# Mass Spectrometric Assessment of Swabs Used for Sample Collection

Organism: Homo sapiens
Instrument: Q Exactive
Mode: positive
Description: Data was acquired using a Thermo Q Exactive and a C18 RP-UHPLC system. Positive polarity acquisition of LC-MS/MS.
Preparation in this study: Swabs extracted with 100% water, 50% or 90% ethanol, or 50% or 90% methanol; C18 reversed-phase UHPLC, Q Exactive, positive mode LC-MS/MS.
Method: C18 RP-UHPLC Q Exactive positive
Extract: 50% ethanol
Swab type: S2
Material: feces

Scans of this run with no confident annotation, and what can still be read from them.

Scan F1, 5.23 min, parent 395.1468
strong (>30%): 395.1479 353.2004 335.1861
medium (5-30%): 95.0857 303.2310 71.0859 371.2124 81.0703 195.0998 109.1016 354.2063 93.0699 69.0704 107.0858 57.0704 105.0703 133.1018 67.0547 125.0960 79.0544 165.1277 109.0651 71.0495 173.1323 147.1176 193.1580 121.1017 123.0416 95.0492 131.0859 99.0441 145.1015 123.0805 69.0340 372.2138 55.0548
Best ion formula, uncertain: C21H24NaO6+. Estimated probability 0.58.
Assigned peaks: m/z 395.1479 precursor; m/z 195.0998 C9H16NaO3+; m/z 173.1323 C13H17+; m/z 165.1277 C11H17O+; m/z 147.1176 C11H15+; m/z 145.1015 C11H13+; m/z 133.1018 C10H13+; m/z 131.0859 C10H11+; m/z 125.0960 C8H13O+; m/z 123.0805 C8H11O+; m/z 123.0416 C5H8NaO2+; m/z 121.1017 C9H13+; m/z 109.1016 C8H13+; m/z 109.0651 C7H9O+; m/z 107.0858 C8H11+; m/z 105.0703 C8H9+; m/z 99.0441 C5H7O2+; m/z 95.0857 C7H11+; m/z 95.0492 C6H7O+; m/z 93.0699 C7H9+; m/z 81.0703 C6H9+; m/z 79.0544 C6H7+; m/z 71.0859 C5H11+; m/z 71.0495 C4H7O+; m/z 69.0704 C5H9+; m/z 69.0340 C4H5O+; m/z 67.0547 C5H7+; m/z 57.0704 C4H9+; m/z 55.0548 C4H7+

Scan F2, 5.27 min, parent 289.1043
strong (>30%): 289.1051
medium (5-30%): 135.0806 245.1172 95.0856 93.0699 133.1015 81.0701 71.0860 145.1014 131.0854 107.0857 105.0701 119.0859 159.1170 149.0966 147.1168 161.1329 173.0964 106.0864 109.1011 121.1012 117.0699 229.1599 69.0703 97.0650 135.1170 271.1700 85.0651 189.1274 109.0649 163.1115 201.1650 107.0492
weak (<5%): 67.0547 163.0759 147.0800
Likely formula C14H18O5 ([M+Na]+, ion C14H18NaO5+). Estimated probability 0.84.
Assigned peaks: m/z 289.1051 precursor; m/z 173.0964 C12H13O+; m/z 163.1115 C11H15O+; m/z 163.0759 C10H11O2+; m/z 161.1329 C12H17+; m/z 159.1170 C12H15+; m/z 149.0966 C10H13O+; m/z 147.1168 C11H15+; m/z 147.0800 C10H11O+; m/z 145.1014 C11H13+; m/z 135.1170 C10H15+; m/z 135.0806 C9H11O+; m/z 133.1015 C10H13+; m/z 131.0854 C10H11+; m/z 121.1012 C9H13+; m/z 119.0859 C9H11+; m/z 117.0699 C9H9+; m/z 109.1011 C8H13+; m/z 109.0649 C7H9O+; m/z 107.0857 C8H11+; m/z 107.0492 C7H7O+; m/z 105.0701 C8H9+; m/z 97.0650 C6H9O+; m/z 95.0856 C7H11+; m/z 93.0699 C7H9+; m/z 85.0651 C5H9O+; m/z 81.0701 C6H9+; m/z 71.0860 C5H11+; m/z 69.0703 C5H9+; m/z 67.0547 C5H7+

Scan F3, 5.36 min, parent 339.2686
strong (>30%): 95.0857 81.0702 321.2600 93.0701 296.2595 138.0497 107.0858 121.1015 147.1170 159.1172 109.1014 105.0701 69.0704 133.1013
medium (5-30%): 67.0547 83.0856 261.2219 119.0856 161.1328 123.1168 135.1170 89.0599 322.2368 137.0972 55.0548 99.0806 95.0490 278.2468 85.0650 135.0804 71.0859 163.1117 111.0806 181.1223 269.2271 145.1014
Best ion formula, uncertain: C24H35O+. Estimated probability 0.73.
Assigned peaks: m/z 269.2271 C20H29+; m/z 261.2219 C18H29O+; m/z 163.1117 C11H15O+; m/z 161.1328 C12H17+; m/z 159.1172 C12H15+; m/z 147.1170 C11H15+; m/z 145.1014 C11H13+; m/z 137.0972 C9H13O+; m/z 135.1170 C10H15+; m/z 135.0804 C9H11O+; m/z 133.1013 C10H13+; m/z 123.1168 C9H15+; m/z 121.1015 C9H13+; m/z 119.0856 C9H11+; m/z 111.0806 C7H11O+; m/z 109.1014 C8H13+; m/z 107.0858 C8H11+; m/z 105.0701 C8H9+; m/z 99.0806 C6H11O+; m/z 95.0857 C7H11+; m/z 95.0490 C6H7O+; m/z 93.0701 C7H9+; m/z 85.0650 C5H9O+; m/z 83.0856 C6H11+; m/z 81.0702 C6H9+; m/z 71.0859 C5H11+; m/z 69.0704 C5H9+; m/z 67.0547 C5H7+; m/z 55.0548 C4H7+

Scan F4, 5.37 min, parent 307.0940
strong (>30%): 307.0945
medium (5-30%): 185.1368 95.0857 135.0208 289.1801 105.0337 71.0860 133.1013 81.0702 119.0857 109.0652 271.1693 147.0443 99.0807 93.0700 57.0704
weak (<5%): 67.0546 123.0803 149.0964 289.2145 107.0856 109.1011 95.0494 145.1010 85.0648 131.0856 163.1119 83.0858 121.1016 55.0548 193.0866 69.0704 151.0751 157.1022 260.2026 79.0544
Likely formula C17H16O4 ([M+Na]+, ion C17H16NaO4+). Estimated probability 0.76.
Assigned peaks: m/z 307.0945 precursor; m/z 193.0866 C11H13O3+; m/z 157.1022 C12H13+; m/z 151.0751 C9H11O2+; m/z 149.0964 C10H13O+; m/z 147.0443 C9H7O2+; m/z 145.1010 C11H13+; m/z 133.1013 C10H13+; m/z 131.0856 C10H11+; m/z 123.0803 C8H11O+; m/z 121.1016 C9H13+; m/z 119.0857 C9H11+; m/z 109.0652 C7H9O+; m/z 107.0856 C8H11+; m/z 105.0337 C7H5O+; m/z 99.0807 C6H11O+; m/z 95.0857 C7H11+; m/z 95.0494 C6H7O+; m/z 93.0700 C7H9+; m/z 85.0648 C5H9O+; m/z 83.0858 C6H11+; m/z 81.0702 C6H9+; m/z 79.0544 C6H7+; m/z 71.0860 C5H11+; m/z 69.0704 C5H9+; m/z 67.0546 C5H7+; m/z 57.0704 C4H9+; m/z 55.0548 C4H7+

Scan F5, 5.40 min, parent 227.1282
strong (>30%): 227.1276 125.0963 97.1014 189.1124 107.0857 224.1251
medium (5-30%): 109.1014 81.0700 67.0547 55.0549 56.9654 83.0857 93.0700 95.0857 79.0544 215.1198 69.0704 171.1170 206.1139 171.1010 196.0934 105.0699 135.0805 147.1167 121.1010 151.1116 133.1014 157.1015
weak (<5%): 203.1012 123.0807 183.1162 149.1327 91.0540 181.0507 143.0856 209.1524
Best ion formula, uncertain: C12H19O4+. Estimated probability 0.90.
Assigned peaks: m/z 227.1276 precursor; m/z 189.1124 C9H17O4+; m/z 171.1010 C9H15O3+; m/z 151.1116 C10H15O+; m/z 149.1327 C11H17+; m/z 147.1167 C11H15+; m/z 143.0856 C11H11+; m/z 135.0805 C9H11O+; m/z 133.1014 C10H13+; m/z 125.0963 C8H13O+; m/z 123.0807 C8H11O+; m/z 121.1010 C9H13+; m/z 109.1014 C8H13+; m/z 107.0857 C8H11+; m/z 105.0699 C8H9+; m/z 97.1014 C7H13+; m/z 95.0857 C7H11+; m/z 93.0700 C7H9+; m/z 91.0540 C7H7+; m/z 83.0857 C6H11+; m/z 81.0700 C6H9+; m/z 79.0544 C6H7+; m/z 69.0704 C5H9+; m/z 67.0547 C5H7+; m/z 55.0549 C4H7+

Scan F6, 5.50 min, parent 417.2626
strong (>30%): 417.2672
medium (5-30%): 89.0600 261.1464 119.0858 109.1016 81.0703 109.0645 69.0704 97.1012 125.0962 67.0546 107.0859 55.0547 159.1168 145.1015 93.0702
weak (<5%): 133.0860 71.0857 79.0545 95.0857 149.0594 167.0697 301.1778 135.0809 99.0806 105.0339 123.0810 121.1011 189.1120 137.0601 83.0858 135.1173 133.1010 149.1327 185.1315 105.0698
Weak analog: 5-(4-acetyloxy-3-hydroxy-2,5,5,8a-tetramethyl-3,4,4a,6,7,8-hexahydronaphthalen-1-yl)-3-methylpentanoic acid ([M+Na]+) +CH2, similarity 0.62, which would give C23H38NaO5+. By mass alone: 159.1168 C12H15+, 149.1327 C11H17+, 145.1015 C11H13+, 137.0601 C8H9O2+, 135.1173 C10H15+, 135.0809 C9H11O+, 133.1010 C10H13+, 133.0860 C6H13O3+, 125.0962 C8H13O+, 123.0810 C8H11O+, 121.1011 C9H13+, 119.0858 C9H11+, 109.1016 C8H13+, 107.0859 C8H11+, 105.0698 C8H9+, 99.0806 C6H11O+, 97.1012 C7H13+, 95.0857 C7H11+, 93.0702 C7H9+, 89.0600 C4H9O2+, 83.0858 C6H11+, 81.0703 C6H9+, 79.0545 C6H7+, 71.0857 C5H11+, 69.0704 C5H9+, 67.0546 C5H7+, 55.0547 C4H7+. Often a marker: 133.0860 (polyethylene glycol unit), 89.0600 (polyethylene glycol unit); isomers are possible.

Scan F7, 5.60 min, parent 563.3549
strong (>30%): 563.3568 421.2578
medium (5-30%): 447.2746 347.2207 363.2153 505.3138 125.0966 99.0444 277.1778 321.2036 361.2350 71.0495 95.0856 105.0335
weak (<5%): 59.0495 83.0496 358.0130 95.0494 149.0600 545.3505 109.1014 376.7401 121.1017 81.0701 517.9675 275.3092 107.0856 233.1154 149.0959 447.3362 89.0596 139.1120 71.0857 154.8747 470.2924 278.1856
Best ion formula, uncertain: C30H52NaO8+. Estimated probability 0.61.
Assigned peaks: m/z 563.3568 precursor; m/z 505.3138 C27H46NaO7+; m/z 363.2153 C19H32NaO5+; m/z 361.2350 C20H34NaO4+; m/z 347.2207 C19H32NaO4+; m/z 321.2036 C17H30NaO4+; m/z 277.1778 C15H26NaO3+; m/z 233.1154 C12H18NaO3+; m/z 149.0959 C10H13O+; m/z 149.0600 C9H9O2+; m/z 139.1120 C9H15O+; m/z 125.0966 C8H13O+; m/z 121.1017 C9H13+; m/z 109.1014 C8H13+; m/z 107.0856 C8H11+; m/z 105.0335 C7H5O+; m/z 99.0444 C5H7O2+; m/z 95.0856 C7H11+; m/z 95.0494 C6H7O+; m/z 83.0496 C5H7O+; m/z 81.0701 C6H9+; m/z 71.0857 C5H11+; m/z 71.0495 C4H7O+; m/z 59.0495 C3H7O+

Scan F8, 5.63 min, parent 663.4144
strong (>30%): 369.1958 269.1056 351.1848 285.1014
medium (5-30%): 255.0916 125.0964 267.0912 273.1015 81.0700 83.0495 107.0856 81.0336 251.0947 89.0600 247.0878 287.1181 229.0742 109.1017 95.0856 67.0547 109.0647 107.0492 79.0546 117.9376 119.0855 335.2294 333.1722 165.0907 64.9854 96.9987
By mass alone: 125.0964 C8H13O+, 119.0855 C9H11+, 109.1017 C8H13+, 109.0647 C7H9O+, 107.0856 C8H11+, 107.0492 C7H7O+, 95.0856 C7H11+, 89.0600 C4H9O2+, 83.0495 C5H7O+, 81.0700 C6H9+, 81.0336 C5H5O+, 79.0546 C6H7+, 67.0547 C5H7+.

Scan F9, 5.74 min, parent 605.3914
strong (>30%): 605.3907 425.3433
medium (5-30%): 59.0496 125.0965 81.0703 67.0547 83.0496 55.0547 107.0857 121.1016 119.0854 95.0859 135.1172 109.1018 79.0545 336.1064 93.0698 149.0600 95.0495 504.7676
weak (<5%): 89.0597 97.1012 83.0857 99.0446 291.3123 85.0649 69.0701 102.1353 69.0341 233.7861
Ranked ion formulas (unconfirmed): C31H57O11+, score 0.21. By mass alone: 135.1172 C10H15+, 125.0965 C8H13O+, 121.1016 C9H13+, 119.0854 C9H11+, 109.1018 C8H13+, 107.0857 C8H11+, 99.0446 C5H7O2+, 97.1012 C7H13+, 95.0859 C7H11+, 95.0495 C6H7O+, 93.0698 C7H9+, 89.0597 C4H9O2+, 85.0649 C5H9O+, 83.0857 C6H11+, 83.0496 C5H7O+, 81.0703 C6H9+, 79.0545 C6H7+, 69.0701 C5H9+, 69.0341 C4H5O+, 67.0547 C5H7+, 59.0496 C3H7O+, 55.0547 C4H7+.

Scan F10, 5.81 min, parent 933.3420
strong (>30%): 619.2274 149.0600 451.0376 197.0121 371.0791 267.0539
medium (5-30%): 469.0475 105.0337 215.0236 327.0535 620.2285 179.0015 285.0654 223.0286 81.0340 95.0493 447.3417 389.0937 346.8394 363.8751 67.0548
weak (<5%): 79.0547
By mass alone: 95.0493 C6H7O+, 81.0340 C5H5O+, 67.0548 C5H7+.

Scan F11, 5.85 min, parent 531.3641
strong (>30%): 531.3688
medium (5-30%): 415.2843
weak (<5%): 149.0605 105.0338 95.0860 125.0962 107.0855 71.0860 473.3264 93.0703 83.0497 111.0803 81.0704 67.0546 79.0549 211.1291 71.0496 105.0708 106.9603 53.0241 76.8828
Ranked ion formulas (unconfirmed): C27H51N2O8+, score 0.33. By mass alone: 125.0962 C8H13O+, 111.0803 C7H11O+, 107.0855 C8H11+, 95.0860 C7H11+, 93.0703 C7H9+, 83.0497 C5H7O+, 81.0704 C6H9+, 79.0549 C6H7+, 71.0860 C5H11+, 71.0496 C4H7O+, 67.0546 C5H7+.

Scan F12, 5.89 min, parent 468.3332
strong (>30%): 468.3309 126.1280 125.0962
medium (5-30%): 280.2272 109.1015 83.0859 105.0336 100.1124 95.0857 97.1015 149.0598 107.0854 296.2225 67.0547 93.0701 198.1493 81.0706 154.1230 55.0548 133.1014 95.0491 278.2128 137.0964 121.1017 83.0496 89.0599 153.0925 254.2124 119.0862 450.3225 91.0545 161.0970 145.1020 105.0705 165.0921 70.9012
Best ion formula, uncertain: C26H46NO6+. Estimated probability 0.81.
Assigned peaks: m/z 468.3309 precursor; m/z 450.3225 C26H44NO5+; m/z 296.2225 C17H30NO3+; m/z 280.2272 C17H30NO2+; m/z 278.2128 C17H28NO2+; m/z 254.2124 C15H28NO2+; m/z 198.1493 C11H20NO2+; m/z 165.0921 C10H13O2+; m/z 161.0970 C11H13O+; m/z 154.1230 C9H16NO+; m/z 149.0598 C9H9O2+; m/z 145.1020 C11H13+; m/z 137.0964 C9H13O+; m/z 133.1014 C10H13+; m/z 126.1280 C8H16N+; m/z 125.0962 C8H13O+; m/z 121.1017 C9H13+; m/z 119.0862 C9H11+; m/z 109.1015 C8H13+; m/z 107.0854 C8H11+; m/z 105.0705 C8H9+; m/z 105.0336 C7H5O+; m/z 100.1124 C6H14N+; m/z 97.1015 C7H13+; m/z 95.0857 C7H11+; m/z 95.0491 C6H7O+; m/z 93.0701 C7H9+; m/z 91.0545 C7H7+; m/z 83.0859 C6H11+; m/z 83.0496 C5H7O+; m/z 81.0706 C6H9+; m/z 67.0547 C5H7+; m/z 55.0548 C4H7+

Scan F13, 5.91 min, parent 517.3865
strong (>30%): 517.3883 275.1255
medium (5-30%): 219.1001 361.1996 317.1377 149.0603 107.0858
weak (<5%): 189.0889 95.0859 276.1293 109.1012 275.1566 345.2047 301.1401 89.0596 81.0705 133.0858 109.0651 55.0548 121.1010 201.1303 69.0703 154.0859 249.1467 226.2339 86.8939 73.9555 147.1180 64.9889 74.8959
Ranked ion formulas (unconfirmed): C30H54NaO5+, score 0.11. By mass alone: 121.1010 C9H13+, 109.1012 C8H13+, 109.0651 C7H9O+, 107.0858 C8H11+, 95.0859 C7H11+, 89.0596 C4H9O2+, 81.0705 C6H9+, 55.0548 C4H7+.

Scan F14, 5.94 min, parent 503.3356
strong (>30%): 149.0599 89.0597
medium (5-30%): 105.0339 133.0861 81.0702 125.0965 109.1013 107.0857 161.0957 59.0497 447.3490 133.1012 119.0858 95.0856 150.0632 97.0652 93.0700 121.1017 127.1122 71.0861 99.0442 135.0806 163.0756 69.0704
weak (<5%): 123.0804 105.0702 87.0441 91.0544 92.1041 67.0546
The ion is C30H47O6+. A better scan would help confirm this. Estimated probability 0.93.
Assigned peaks: m/z 447.3490 C28H47O4+; m/z 163.0756 C10H11O2+; m/z 161.0957 C11H13O+; m/z 149.0599 C9H9O2+; m/z 135.0806 C9H11O+; m/z 133.1012 C10H13+; m/z 127.1122 C8H15O+; m/z 125.0965 C8H13O+; m/z 123.0804 C8H11O+; m/z 121.1017 C9H13+; m/z 119.0858 C9H11+; m/z 109.1013 C8H13+; m/z 107.0857 C8H11+; m/z 105.0702 C8H9+; m/z 105.0339 C7H5O+; m/z 99.0442 C5H7O2+; m/z 97.0652 C6H9O+; m/z 95.0856 C7H11+; m/z 93.0700 C7H9+; m/z 91.0544 C7H7+; m/z 87.0441 C4H7O2+; m/z 81.0702 C6H9+; m/z 71.0861 C5H11+; m/z 69.0704 C5H9+; m/z 59.0497 C3H7O+

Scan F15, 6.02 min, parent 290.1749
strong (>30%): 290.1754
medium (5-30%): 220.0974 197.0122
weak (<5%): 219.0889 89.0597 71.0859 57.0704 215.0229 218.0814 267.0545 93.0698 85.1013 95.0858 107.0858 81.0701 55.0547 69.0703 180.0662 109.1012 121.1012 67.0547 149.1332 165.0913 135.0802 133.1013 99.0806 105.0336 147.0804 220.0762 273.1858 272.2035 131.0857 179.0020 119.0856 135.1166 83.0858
Best ion formula, uncertain: C17H24NO3+. Estimated probability 0.75.
Assigned peaks: m/z 290.1754 precursor; m/z 220.0974 C12H14NO3+; m/z 219.0889 C12H13NO3+•; m/z 218.0814 C12H12NO3+; m/z 180.0662 C9H10NO3+; m/z 165.0913 C10H13O2+; m/z 149.1332 C11H17+; m/z 147.0804 C10H11O+; m/z 135.0802 C9H11O+; m/z 133.1013 C10H13+; m/z 121.1012 C9H13+; m/z 109.1012 C8H13+; m/z 107.0858 C8H11+; m/z 105.0336 C7H5O+; m/z 99.0806 C6H11O+; m/z 95.0858 C7H11+; m/z 93.0698 C7H9+; m/z 85.1013 C6H13+; m/z 81.0701 C6H9+; m/z 71.0859 C5H11+; m/z 69.0703 C5H9+; m/z 67.0547 C5H7+; m/z 57.0704 C4H9+; m/z 55.0547 C4H7+

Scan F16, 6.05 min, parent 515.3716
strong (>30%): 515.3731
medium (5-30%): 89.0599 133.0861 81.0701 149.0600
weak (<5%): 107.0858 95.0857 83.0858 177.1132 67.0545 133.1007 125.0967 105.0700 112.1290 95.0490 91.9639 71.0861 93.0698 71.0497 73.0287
By mass alone: 133.0861 C6H13O3+, 125.0967 C8H13O+, 107.0858 C8H11+, 105.0700 C8H9+, 95.0857 C7H11+, 95.0490 C6H7O+, 93.0698 C7H9+, 89.0599 C4H9O2+, 83.0858 C6H11+, 81.0701 C6H9+, 73.0287 C3H5O2+, 71.0861 C5H11+, 71.0497 C4H7O+, 67.0545 C5H7+. Often a marker: 133.0861 (polyethylene glycol unit), 89.0599 (polyethylene glycol unit); isomers are possible.
